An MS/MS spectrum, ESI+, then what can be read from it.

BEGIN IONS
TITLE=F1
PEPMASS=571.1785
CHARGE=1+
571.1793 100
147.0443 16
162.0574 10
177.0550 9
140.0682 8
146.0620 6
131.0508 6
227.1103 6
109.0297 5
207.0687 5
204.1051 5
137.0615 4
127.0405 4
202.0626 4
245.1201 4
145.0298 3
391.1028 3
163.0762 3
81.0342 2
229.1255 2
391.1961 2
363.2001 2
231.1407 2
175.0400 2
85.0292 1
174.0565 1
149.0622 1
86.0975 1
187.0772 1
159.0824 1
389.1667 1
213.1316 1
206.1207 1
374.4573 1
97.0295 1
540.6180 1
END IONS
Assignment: The ion is C27H32NaO12+. This scan alone may not settle the call. RT = 3.0 min

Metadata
Organism or sample type: Zea mays
Instrument: Q-Exactive
Preparation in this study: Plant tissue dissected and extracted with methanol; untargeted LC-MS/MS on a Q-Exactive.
This injection: material: corn plant tissue; extract: methanol; treatment: untreated control
Data set: Corn-Bacillus Interaction V
Tags: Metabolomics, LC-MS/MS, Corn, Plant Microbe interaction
